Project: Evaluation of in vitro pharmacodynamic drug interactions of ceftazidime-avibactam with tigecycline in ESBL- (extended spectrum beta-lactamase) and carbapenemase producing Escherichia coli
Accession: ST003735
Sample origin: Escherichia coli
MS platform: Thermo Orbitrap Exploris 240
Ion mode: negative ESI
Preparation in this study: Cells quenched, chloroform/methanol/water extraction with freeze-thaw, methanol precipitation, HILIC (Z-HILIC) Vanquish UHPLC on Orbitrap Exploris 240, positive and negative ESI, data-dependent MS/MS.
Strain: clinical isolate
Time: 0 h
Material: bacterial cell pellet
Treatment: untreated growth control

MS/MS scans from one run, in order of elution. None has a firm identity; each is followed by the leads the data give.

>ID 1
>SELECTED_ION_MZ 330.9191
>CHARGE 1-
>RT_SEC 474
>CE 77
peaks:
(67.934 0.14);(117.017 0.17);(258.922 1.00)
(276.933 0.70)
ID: Likely inorganic or metal-containing ion.

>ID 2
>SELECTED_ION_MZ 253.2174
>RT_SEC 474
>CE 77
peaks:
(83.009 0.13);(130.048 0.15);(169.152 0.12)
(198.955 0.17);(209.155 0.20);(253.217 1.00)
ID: Ion C16H29O2-, likely [M-H]- of C16H30O2; structure open. The spectrum may be mixed.

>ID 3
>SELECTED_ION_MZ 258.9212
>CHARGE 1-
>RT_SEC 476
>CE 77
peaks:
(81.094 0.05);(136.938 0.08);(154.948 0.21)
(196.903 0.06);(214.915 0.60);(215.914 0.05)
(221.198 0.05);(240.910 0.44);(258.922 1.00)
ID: Likely inorganic or metal-containing ion.

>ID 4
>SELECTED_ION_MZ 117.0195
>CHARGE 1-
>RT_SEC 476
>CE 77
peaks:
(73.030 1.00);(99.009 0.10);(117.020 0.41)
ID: Tentatively Succinic acid, O=C(O)CCC(=O)O or a related isomer (C4H6O4, [M-H]-).
Possible structures for C4H6O4 [M-H]- (probability): Succinic acid, O=C(O)CCC(=O)O 0.47 | none of these 0.53
Peaks: 117.020 precursor | 99.009 C4H3O3- loss of H2O | 73.030 C3H5O2- loss of CO2

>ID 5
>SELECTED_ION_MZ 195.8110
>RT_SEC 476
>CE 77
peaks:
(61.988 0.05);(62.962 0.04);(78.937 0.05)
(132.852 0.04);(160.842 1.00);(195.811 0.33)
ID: Likely inorganic or metal-containing ion.

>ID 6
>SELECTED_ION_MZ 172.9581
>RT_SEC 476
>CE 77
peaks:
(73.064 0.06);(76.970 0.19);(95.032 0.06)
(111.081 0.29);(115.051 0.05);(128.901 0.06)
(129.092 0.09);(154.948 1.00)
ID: Likely inorganic or metal-containing ion. The spectrum may be mixed.

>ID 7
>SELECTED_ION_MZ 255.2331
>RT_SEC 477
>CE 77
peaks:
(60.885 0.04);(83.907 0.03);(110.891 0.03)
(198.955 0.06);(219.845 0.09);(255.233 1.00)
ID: Tentative composition C16H31O2-.

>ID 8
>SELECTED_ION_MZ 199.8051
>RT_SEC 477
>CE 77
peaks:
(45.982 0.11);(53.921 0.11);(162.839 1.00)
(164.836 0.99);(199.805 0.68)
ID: Likely inorganic or metal-containing ion. This scan alone may not settle the call.

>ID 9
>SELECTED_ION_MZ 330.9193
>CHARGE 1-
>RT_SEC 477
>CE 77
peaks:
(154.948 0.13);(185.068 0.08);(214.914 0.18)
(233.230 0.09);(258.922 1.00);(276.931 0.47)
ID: Likely inorganic or metal-containing ion.

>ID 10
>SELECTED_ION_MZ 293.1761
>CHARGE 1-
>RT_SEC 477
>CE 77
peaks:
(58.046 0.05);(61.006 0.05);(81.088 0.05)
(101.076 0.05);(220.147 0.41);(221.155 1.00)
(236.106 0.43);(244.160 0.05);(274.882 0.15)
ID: Formula candidates: C17H25O4- (61% of fragment height). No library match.

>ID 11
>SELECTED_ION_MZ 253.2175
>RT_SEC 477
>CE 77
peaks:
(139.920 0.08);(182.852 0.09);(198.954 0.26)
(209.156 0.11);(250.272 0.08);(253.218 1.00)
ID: Ion C16H29O2-, likely [M-H]- of C16H30O2; structure open. The spectrum may be mixed.

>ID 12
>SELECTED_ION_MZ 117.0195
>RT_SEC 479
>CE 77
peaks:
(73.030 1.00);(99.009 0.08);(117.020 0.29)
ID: Tentatively Succinic acid, O=C(O)CCC(=O)O or a related isomer (C4H6O4, [M-H]-).
Possible structures for C4H6O4 [M-H]- (probability): Succinic acid, O=C(O)CCC(=O)O 0.47 | none of these 0.53
Peaks: 117.020 precursor | 99.009 C4H3O3- loss of H2O | 73.030 C3H5O2- loss of CO2

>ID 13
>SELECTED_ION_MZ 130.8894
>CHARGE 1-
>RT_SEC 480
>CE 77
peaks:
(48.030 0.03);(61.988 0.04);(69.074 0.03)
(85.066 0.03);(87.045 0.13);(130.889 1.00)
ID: No confident formula. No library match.

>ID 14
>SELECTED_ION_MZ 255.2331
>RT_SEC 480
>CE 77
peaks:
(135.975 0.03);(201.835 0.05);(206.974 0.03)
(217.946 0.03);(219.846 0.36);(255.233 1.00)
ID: Tentative composition C16H31O2-.

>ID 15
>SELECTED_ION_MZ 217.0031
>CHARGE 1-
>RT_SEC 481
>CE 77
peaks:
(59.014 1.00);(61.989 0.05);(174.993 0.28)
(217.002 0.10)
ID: Neutral losses: C2H2O to 174.993. Formula candidates: C4H11O6P2- (66% of fragment height). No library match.

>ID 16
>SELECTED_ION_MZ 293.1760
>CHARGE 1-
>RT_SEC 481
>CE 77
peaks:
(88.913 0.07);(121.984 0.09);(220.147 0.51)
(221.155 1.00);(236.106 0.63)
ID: Formula candidates: C17H25O4- (82% of fragment height). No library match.

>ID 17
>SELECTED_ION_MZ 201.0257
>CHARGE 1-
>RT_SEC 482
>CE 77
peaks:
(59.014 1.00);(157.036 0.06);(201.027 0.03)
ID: Formula candidates: C5H13O4S2- (64% of fragment height). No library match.

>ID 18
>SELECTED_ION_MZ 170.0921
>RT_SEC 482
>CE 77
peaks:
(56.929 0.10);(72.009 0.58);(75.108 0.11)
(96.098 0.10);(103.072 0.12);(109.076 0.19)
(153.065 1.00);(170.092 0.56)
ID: Neutral losses: NH3 to 153.065. No confident formula. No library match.

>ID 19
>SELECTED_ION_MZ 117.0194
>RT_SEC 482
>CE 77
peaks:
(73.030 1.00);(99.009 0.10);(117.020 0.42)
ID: Tentatively Succinic acid, O=C(O)CCC(=O)O or a related isomer (C4H6O4, [M-H]-).
Possible structures for C4H6O4 [M-H]- (probability): Succinic acid, O=C(O)CCC(=O)O 0.47 | none of these 0.53
Peaks: 117.020 precursor | 99.009 C4H3O3- loss of H2O | 73.030 C3H5O2- loss of CO2

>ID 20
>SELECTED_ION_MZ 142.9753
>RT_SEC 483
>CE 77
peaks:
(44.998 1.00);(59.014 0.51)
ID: Reads as salt cluster ion (C3H4O4K-).

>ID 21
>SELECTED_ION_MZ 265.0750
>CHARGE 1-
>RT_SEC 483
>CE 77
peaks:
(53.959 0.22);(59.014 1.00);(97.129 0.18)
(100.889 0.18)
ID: Tentative composition C10H17O6S-. This scan alone may not settle the call.
Peaks: 59.014 C2H3O2-

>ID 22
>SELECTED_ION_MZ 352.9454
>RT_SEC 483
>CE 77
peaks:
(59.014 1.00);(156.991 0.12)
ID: Reads as salt cluster ion (C6H12O10PK2-). This scan alone may not settle the call.

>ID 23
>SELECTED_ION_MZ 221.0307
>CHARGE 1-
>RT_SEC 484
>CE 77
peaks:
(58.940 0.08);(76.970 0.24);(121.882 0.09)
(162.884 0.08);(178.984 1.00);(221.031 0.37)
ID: Likely inorganic or metal-containing ion.

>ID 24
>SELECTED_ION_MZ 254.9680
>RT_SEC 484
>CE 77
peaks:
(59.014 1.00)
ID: Reads as salt cluster ion (C4H9O8PK-). This scan alone may not settle the call.

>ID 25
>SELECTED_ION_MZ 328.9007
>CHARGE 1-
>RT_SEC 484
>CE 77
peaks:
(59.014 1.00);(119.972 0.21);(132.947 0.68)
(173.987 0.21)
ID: Likely inorganic or metal-containing ion.

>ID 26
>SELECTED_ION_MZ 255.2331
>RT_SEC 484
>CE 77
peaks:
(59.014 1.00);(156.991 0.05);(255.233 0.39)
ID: Ion C16H31O2-, likely [M-H]- of C16H32O2; structure open. The spectrum may be mixed.
Possible structures for C16H32O2 [M-H]- (probability): Tetradecyl acetate, CCCCCCCCCCCCCCOC(C)=O 0.28 | tetradecan-2-yl acetate, CCCCCCCCCCCCC(C)OC(C)=O 0.03 | none of these 0.69
Peaks: 255.233 precursor | 59.014 C2H3O2- loss of C14H28

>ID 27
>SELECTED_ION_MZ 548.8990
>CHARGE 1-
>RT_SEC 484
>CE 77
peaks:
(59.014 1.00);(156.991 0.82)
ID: Reads as salt cluster ion (C6H8O14F6P2Na3-). This scan alone may not settle the call.

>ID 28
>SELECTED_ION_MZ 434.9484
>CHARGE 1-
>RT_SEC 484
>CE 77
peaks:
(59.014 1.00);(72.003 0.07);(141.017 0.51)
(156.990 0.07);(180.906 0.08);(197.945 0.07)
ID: Reads as salt cluster ion (C8H15O12PNaK2-).

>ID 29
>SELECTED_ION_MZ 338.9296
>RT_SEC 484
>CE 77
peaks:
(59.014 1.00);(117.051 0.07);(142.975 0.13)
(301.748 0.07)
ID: Reads as salt cluster ion (C5H10O10PK2-). This scan alone may not settle the call.
